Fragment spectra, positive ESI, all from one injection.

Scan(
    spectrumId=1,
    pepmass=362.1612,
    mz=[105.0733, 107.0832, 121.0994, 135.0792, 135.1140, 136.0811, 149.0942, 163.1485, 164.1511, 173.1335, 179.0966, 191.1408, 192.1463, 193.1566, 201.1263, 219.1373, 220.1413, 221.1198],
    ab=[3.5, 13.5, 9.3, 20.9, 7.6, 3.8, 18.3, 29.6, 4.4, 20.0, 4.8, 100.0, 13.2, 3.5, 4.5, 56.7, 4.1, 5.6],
    assignment=["", "", "C9H13+", "C9H11O+", "", "", "C10H13O+", "C12H19+ (loss of C4H9NO6S)", "", "C10H21S+ (loss of C6H7NO6)", "", "C13H19O+ (loss of C3H9NO5S)", "", "", "C14H17O+ (loss of C2H11NO5S)", "C14H19O2+ (loss of C2H9NO4S)", "", "C10H21O3S+ (loss of C6H7NO3)"]
)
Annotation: Ion formula probably C16H28NO6S+. Estimated probability 0.73. Observed at 222 s.

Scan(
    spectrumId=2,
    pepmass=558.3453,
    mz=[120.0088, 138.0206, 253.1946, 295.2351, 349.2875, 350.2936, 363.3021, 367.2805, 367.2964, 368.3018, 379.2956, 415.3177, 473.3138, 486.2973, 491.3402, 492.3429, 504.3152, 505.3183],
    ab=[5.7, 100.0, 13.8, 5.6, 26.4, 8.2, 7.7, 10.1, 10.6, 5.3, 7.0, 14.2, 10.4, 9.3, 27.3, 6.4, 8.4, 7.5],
    assignment=["", "C3H8NO3S+", "", "", "", "", "C27H39+ (loss of C2H13NO7S)", "C22H39O4+ (loss of C7H13NO3S)", "C26H39O+ (loss of C3H13NO6S)", "", "C27H39O+ (loss of C2H13NO6S)", "", "", "", "", "", "C29H46NO4S+ (loss of 3 H2O)", "C26H49O7S+ (loss of C3H3N)"]
)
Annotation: Tentatively CC(CCCC(C)C1CCC2C3C(O)CC4CC(O)CCC4(C)C3CC(O)C12C)C(=O)NCCS(=O)(=O)O or a related isomer (C29H51NO7S, [M+H]+). Class: Steroids and steroid derivatives. This scan alone may not settle the call. Estimated probability 0.50. Observed at 271 s.
Candidates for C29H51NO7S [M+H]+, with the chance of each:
  CC(CCCC(C)C1CCC2C3C(O)CC4CC(O)CCC4(C)C3CC(O)C12C)C(=O)NCCS(=O)(=O)O, p=0.22
  CC(CCCC(C)C1C(O)CC2C3C(O)CC4CC(O)CCC4(C)C3CCC21C)C(=O)NCCS(=O)(=O)O (in silico), p=0.05
  CC(CCCC(C)C1CCC2C3C(O)CC4CC(O)CC(O)C4(C)C3CCC12C)C(=O)NCCS(=O)(=O)O, p=0.04
  other, p=0.69

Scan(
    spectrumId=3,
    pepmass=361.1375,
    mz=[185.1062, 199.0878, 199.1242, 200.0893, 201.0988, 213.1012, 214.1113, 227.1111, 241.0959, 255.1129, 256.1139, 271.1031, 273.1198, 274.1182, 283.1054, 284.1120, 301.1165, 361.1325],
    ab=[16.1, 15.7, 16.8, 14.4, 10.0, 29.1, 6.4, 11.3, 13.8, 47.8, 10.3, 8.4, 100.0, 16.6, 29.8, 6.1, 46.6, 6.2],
    assignment=["C12H13N2+ (loss of C6H8O6)", "", "", "C9H14NO4+ (loss of C9H7NO2)", "", "C13H13N2O+ (loss of C5H8O5)", "", "", "C14H13N2O2+ (loss of C4H8O4)", "C15H15N2O2+ (loss of C3H6O4)", "", "", "C15H17N2O3+ (loss of C3H4O3)", "", "C16H15N2O3+ (loss of C2H6O3)", "C13H18NO6+ (loss of C5H3N)", "C16H17N2O4+ (loss of C2H4O2)", ""]
)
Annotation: Ion C18H21N2O6+, likely [M+H]+ of C18H20N2O6; structure open. Estimated probability 0.83. Observed at 213 s.

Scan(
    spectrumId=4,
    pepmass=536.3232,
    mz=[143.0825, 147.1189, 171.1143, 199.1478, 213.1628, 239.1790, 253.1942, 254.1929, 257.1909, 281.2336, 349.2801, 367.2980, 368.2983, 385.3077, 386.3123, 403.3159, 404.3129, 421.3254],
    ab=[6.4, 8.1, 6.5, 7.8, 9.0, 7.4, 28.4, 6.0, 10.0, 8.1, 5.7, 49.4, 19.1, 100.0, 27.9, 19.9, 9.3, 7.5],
    assignment=["", "C8H19S+", "C13H15+", "C15H19+", "C16H21+", "", "C19H25+", "C15H28NS+", "C15H29OS+", "", "", "C23H43OS+ (loss of C3H7NO7)", "C22H42NOS+ (loss of C4H8O7)", "C23H45O2S+ (loss of C3H5NO6)", "", "", "", ""]
)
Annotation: [M+NH4]+ of C26H46O8S; probably CC(CCC(CCO)OS(=O)(=O)O)C1CCC2C3C(O)CC4CC(O)CCC4(C)C3CC(O)C12C or a near isomer. Class: Steroids and steroid derivatives. Estimated probability 0.87. Observed at 278 s.
Candidates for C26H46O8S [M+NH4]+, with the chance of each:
  CC(CCC(CCO)OS(=O)(=O)O)C1CCC2C3C(O)CC4CC(O)CCC4(C)C3CC(O)C12C, p=0.43
  CC(CCC(O)CCOS(=O)(=O)O)C1CCC2C3C(O)CC4CC(O)CCC4(C)C3CC(O)C12C (in silico), p=0.04
  other, p=0.53

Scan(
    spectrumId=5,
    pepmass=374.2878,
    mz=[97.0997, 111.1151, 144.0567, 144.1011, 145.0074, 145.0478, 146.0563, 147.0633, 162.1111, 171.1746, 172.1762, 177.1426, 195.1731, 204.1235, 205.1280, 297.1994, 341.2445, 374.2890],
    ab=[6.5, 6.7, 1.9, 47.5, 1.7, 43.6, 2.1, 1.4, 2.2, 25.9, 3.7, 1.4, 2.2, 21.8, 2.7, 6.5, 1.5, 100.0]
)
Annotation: Fragments with one fitting formula: 171.1746 C11H23O+, 111.1151 C8H15+, 97.0997 C7H13+. No confident formula. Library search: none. Observed at 277 s.

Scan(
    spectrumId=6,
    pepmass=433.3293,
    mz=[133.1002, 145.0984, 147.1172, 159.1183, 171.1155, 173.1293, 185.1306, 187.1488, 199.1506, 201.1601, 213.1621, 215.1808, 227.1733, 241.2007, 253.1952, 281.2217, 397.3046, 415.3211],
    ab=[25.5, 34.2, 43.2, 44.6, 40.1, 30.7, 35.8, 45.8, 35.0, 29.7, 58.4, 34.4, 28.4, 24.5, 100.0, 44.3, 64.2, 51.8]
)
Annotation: Composition C27H45O4+; not identified further. This scan alone may not settle the call. Observed at 244 s.

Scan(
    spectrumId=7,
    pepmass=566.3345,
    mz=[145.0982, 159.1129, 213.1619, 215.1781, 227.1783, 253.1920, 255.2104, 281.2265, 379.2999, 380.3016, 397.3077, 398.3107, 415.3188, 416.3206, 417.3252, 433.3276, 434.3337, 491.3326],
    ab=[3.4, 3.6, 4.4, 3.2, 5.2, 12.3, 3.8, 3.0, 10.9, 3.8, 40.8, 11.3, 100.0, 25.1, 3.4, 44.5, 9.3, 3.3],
    assignment=["", "", "C16H21+", "", "C17H23+", "C19H25+", "", "", "", "", "C24H45O2S+ (loss of C3H7NO7)", "", "C24H47O3S+ (loss of C3H5NO6)", "", "", "", "", ""]
)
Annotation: Tentatively 5beta-scymnol sulfate, CC(CCC(O)C(CO)COS(=O)(=O)O)C1CCC2C3C(O)CC4CC(O)CCC4(C)C3CC(O)C12C or a related isomer (C27H48O9S, [M+NH4]+). Class: Steroids and steroid derivatives. Estimated probability 0.51. Observed at 276 s.
Candidates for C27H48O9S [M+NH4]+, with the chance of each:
  5beta-scymnol sulfate, CC(CCC(O)C(CO)COS(=O)(=O)O)C1CCC2C3C(O)CC4CC(O)CCC4(C)C3CC(O)C12C, p=0.18
  other, p=0.82

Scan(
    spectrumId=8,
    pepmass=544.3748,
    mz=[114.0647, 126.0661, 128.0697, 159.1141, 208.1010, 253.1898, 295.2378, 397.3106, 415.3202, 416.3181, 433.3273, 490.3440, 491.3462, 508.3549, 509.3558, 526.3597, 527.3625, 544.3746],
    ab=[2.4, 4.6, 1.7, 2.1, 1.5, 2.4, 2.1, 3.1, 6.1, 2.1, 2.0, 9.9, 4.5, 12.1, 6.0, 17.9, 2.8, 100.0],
    assignment=["C4H8N3O+", "C5H8N3O+", "C6H10NO2+", "", "", "C14H25N2O2+", "", "C27H41O2+ (loss of C4H9N3O3)", "", "", "C27H45O4+ (loss of C4H5N3O)", "", "", "", "", "C31H48N3O4+ (loss of H2O)", "", "precursor"]
)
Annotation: Ion C31H50N3O5+, likely [M+H]+ of C31H49N3O5; structure open. Class: Steroids and steroid derivatives. This scan alone may not settle the call. Estimated probability 0.90. Observed at 268 s.
Candidates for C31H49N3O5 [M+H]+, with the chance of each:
  CC(CCC(=O)O)C1CCC2C3C(O)CC4CC(NC(Cc5cncn5C)C(=O)O)CCC4(C)C3CCC12C, p=0.15
  CC(CCC(=O)NC(Cc1cncn1C)C(=O)O)C1CCC2C3CCC4CC(O)CCC4(C)C3CC(O)C12C (in silico), p=0.08
  CC(CCC(=O)NC(Cc1cncn1C)C(=O)O)C1CCC2C3C(O)CC4CC(O)CCC4(C)C3CCC12C (in silico), p=0.06
  other, p=0.71

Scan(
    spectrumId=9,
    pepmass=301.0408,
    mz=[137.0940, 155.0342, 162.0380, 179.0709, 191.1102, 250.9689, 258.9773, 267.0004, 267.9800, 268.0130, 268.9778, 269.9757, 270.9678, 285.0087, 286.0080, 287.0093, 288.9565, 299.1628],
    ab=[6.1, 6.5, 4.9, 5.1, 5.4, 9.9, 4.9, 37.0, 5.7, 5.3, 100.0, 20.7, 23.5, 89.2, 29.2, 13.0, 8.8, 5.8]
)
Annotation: Likely siloxane background ion. Estimated probability 0.95. Observed at 236 s.

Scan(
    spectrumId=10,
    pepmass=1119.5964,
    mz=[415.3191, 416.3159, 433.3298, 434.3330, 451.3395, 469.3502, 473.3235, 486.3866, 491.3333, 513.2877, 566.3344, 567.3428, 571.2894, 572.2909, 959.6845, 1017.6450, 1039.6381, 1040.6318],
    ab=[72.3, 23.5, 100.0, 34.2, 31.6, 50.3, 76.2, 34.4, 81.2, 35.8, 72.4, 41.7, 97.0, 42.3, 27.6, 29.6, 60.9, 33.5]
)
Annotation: Ion formula probably C54H96NaO18S2+. Class: Steroids and steroid derivatives. Estimated probability 0.74. Observed at 262 s.

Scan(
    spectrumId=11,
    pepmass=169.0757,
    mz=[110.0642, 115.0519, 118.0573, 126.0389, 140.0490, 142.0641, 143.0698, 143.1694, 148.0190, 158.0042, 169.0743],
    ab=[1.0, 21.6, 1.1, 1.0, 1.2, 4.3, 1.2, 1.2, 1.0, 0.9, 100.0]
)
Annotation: Composition C11H9N2+; not identified further. This scan alone may not settle the call. Observed at 197 s.

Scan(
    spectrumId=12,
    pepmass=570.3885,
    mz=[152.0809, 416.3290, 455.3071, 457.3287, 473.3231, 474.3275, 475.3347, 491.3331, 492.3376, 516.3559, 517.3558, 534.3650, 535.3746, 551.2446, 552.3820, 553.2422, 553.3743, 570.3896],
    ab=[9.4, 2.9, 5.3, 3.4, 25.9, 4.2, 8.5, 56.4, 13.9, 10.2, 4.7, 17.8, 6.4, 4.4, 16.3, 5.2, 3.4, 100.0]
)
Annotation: Mass differences fit 2 H2O to 534.3650, 3 H2O to 516.3559. Ranked ion formulas (unconfirmed): C31H57NO6P+ 0.45. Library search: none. Observed at 284 s.

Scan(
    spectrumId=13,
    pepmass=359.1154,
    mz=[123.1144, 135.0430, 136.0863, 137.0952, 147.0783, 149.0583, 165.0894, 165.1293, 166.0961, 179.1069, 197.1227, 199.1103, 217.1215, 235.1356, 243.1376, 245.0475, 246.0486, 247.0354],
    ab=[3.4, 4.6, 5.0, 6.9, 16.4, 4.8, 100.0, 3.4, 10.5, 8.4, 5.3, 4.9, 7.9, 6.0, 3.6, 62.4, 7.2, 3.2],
    assignment=["", "C8H7O2+", "", "C9H13O+", "C10H11O+", "C9H9O2+", "C10H13O2+ (loss of C6H10O5S)", "", "", "C11H15O2+ (loss of C5H8O5S)", "", "C14H15O+ (loss of C2H8O6S)", "C14H17O2+ (loss of C2H6O5S)", "", "", "C10H13O5S+ (loss of C6H10O2)", "", ""]
)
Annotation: Ion formula probably C16H23O7S+. Estimated probability 0.52. Observed at 233 s.
Candidates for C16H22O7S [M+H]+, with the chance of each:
  Cc1c(C)c2c(c(C)c1O)CCC(C)(CCC(=O)OS(=O)(=O)O)O2, p=0.23
  Cc1c(C)c2c(c(C)c1OS(=O)(=O)O)CCC(C)(CCC(=O)O)O2, p=0.11
  other, p=0.66

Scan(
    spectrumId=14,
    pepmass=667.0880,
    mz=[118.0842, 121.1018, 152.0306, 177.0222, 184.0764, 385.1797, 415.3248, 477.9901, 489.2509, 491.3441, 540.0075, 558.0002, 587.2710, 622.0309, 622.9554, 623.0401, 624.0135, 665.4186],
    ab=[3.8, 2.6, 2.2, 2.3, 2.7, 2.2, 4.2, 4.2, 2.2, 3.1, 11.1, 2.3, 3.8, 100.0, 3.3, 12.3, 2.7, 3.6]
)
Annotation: Mass differences fit C2H7N to 622.0309. No confident formula. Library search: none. Observed at 269 s.

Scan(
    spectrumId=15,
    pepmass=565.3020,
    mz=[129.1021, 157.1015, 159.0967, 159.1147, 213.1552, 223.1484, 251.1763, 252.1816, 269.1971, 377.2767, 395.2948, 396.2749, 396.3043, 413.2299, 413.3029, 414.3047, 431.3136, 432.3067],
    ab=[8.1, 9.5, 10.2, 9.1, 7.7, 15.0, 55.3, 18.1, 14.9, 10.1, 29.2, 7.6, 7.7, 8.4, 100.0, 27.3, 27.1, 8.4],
    assignment=["", "C12H13+", "", "C12H15+", "", "", "C19H23+", "", "", "", "", "", "", "", "C24H45O3S+ (loss of C3H4O7)", "", "C24H47O4S+ (loss of C3H2O6)", ""]
)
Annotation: Ion formula probably C27H49O10S+. Class: Steroids and steroid derivatives. Estimated probability 0.68. Observed at 219 s.

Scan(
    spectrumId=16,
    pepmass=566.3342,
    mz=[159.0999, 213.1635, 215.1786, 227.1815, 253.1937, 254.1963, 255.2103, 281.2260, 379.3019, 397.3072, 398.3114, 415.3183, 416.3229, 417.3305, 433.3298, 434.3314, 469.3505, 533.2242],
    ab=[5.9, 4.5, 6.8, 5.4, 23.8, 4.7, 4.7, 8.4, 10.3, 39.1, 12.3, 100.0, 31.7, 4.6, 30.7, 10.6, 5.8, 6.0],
    assignment=["C8H15O3+", "C16H21+", "C16H23+", "C14H27S+", "C19H25+", "", "", "", "", "C24H45O2S+ (loss of C3H7NO7)", "", "C24H47O3S+ (loss of C3H5NO6)", "", "", "C24H49O4S+ (loss of C3H3NO5)", "", "C27H49O6+ (loss of H3NO3S)", ""]
)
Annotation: Tentatively 5beta-scymnol sulfate, CC(CCC(O)C(CO)COS(=O)(=O)O)C1CCC2C3C(O)CC4CC(O)CCC4(C)C3CC(O)C12C or a related isomer (C27H48O9S, [M+NH4]+). Class: Steroids and steroid derivatives. Estimated probability 0.51. Observed at 250 s.
Candidates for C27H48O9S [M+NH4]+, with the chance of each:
  5beta-scymnol sulfate, CC(CCC(O)C(CO)COS(=O)(=O)O)C1CCC2C3C(O)CC4CC(O)CCC4(C)C3CC(O)C12C, p=0.18
  other, p=0.82

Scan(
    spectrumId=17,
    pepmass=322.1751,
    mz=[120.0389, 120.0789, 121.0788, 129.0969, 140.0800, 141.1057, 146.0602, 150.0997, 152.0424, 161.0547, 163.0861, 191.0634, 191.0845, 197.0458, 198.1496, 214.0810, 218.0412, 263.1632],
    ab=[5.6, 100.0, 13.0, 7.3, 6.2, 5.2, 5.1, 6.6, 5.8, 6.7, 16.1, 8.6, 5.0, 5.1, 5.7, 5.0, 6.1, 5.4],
    assignment=["", "C8H10N+", "", "", "C6H10N3O+ (loss of C10H14O3)", "", "C9H8NO+ (loss of C7H16N2O3)", "", "", "C5H9N2O4+ (loss of C11H15N)", "C9H11N2O+ (loss of C7H13NO3)", "", "C15H11+ (loss of CH13N3O4)", "", "", "C8H12N3O4+ (loss of C8H12)", "", ""]
)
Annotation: Ion formula probably C16H24N3O4+. Estimated probability 0.54. Observed at 223 s.

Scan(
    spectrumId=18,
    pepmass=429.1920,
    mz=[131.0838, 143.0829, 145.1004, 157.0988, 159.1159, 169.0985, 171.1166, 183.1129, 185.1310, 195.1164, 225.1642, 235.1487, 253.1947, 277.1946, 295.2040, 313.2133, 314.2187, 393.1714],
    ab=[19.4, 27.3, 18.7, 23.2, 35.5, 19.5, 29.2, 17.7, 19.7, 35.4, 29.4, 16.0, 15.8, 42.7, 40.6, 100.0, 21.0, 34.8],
    assignment=["C10H11+", "", "C11H13+", "C12H13+", "C12H15+", "C13H13+", "C13H15+", "", "C14H17+", "C15H15+", "", "", "", "C18H29S+ (loss of C3H4O7)", "", "", "", "C21H29O5S+ (loss of 2 H2O)"]
)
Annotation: Ion formula probably C21H33O7S+. Estimated probability 0.51. Observed at 237 s.

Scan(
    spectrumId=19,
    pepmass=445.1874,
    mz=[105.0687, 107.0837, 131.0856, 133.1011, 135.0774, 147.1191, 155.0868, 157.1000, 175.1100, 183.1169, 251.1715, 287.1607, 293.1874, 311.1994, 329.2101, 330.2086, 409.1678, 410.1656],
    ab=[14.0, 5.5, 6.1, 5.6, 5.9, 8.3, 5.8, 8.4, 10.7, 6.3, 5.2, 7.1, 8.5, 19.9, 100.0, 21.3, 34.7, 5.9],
    assignment=["C8H9+", "C8H11+", "C10H11+", "C10H13+", "", "C8H19S+", "C9H15S+", "C12H13+", "C12H15O+", "C14H15+", "", "C18H23O3+ (loss of C3H10O5S)", "", "C18H31O2S+ (loss of C3H2O6)", "C18H33O3S+ (loss of C3O5)", "", "C21H29O6S+ (loss of 2 H2O)", ""]
)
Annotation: Ion formula probably C21H33O8S+. Class: Steroids and steroid derivatives. Estimated probability 0.52. Observed at 230 s.

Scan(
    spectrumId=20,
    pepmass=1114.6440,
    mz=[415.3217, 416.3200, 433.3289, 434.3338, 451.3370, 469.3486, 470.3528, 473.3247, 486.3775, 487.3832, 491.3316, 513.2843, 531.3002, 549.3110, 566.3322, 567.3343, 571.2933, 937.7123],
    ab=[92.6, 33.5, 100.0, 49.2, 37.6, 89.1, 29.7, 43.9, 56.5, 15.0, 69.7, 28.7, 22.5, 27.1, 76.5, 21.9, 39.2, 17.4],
    assignment=["C24H47O3S+", "C23H46NO3S+", "", "", "", "", "", "", "", "", "", "", "", "", "", "", "", ""]
)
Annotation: Ion formula probably C54H100NO18S2+. Class: Steroids and steroid derivatives. This ion alone may not settle the call. Estimated probability 0.87. Observed at 267 s.

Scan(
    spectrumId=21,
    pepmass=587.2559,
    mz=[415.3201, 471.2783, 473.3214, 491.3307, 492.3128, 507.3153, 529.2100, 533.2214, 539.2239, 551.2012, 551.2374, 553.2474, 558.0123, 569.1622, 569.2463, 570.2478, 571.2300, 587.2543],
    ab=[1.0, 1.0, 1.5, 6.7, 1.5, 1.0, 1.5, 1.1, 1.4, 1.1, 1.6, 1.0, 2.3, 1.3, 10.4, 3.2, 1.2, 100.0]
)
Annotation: Mass differences fit H2O to 569.2463, 3 H2O to 533.2214. No confident formula. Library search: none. Observed at 266 s.

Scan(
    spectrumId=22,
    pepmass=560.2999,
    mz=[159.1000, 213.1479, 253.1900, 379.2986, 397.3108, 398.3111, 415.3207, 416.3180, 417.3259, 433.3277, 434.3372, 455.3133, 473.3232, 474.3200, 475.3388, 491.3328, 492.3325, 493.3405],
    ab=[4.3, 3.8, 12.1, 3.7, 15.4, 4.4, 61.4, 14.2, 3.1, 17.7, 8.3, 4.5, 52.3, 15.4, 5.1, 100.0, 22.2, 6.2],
    assignment=["C8H15O3+", "", "", "", "", "", "", "", "", "", "C28H45NNaO+ (loss of CH2O5S)", "", "", "", "C29H47O5+ (loss of NNaOS)", "C29H47O6+ (loss of NNaS)", "C28H46NO6+ (loss of CHNaS)", ""]
)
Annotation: Ion formula probably C29H47NNaO6S+. This ion alone may not settle the call. Estimated probability 0.73. Observed at 262 s.

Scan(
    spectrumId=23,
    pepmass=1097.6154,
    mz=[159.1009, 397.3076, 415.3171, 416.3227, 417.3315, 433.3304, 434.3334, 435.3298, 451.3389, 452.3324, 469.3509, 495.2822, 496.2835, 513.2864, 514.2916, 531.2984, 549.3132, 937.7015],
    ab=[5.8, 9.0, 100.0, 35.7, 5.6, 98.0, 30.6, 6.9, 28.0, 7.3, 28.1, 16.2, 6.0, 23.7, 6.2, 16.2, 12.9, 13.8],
    assignment=["C8H15O3+", "", "C27H43O3+", "", "C27H45O3+", "", "", "", "", "", "", "C34H39O3+", "", "", "", "", "", ""]
)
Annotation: Ion formula probably C54H97O18S2+. Estimated probability 0.69. Observed at 273 s.

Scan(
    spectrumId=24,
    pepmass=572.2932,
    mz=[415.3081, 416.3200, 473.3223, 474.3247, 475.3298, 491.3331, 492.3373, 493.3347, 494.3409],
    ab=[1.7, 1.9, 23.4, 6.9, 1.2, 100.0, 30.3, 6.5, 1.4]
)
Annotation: Ion C27H48NaO9S+, likely [M+Na]+ of C27H48O9S; structure open. Class: Steroids and steroid derivatives. What was isolated is the M+1 isotope of that ion. Estimated probability 0.88. Observed at 257 s.

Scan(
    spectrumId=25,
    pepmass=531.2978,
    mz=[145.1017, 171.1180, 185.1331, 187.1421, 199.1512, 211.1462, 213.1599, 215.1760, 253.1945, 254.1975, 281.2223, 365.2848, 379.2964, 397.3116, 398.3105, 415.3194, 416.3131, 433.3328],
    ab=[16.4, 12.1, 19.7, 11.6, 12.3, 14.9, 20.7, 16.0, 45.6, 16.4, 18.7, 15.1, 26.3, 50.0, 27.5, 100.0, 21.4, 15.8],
    assignment=["", "C10H19S+", "C11H21S+", "", "C12H23S+", "C16H19+", "", "C16H23+", "", "", "C21H29+", "", "", "C24H45O2S+ (loss of C3H2O6)", "", "C24H47O3S+ (loss of C3O5)", "", ""]
)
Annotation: Composition C27H47O8S+; not identified further. Class: Steroids and steroid derivatives. Estimated probability 0.93. Observed at 273 s.
Candidates, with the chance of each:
  5beta-scymnol sulfate, CC(CCC(O)C(CO)COS(=O)(=O)O)C1CCC2C3C(O)CC4CC(O)CCC4(C)C3CC(O)C12C as [M+H-H2O]+, p=0.20
  CC(CCC1OCC1COS(=O)(=O)O)C1CCC2C3C(O)CC4CC(O)CCC4(C)C3CC(O)C12C as [M+H]+ (in silico), p=0.04
  other, p=0.76

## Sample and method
Source given for the study: animalia
Instrument: maXis
Preparation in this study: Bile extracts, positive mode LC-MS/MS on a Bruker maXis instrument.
Material: bile
Method: positive mode LC-MS/MS, maXis
Data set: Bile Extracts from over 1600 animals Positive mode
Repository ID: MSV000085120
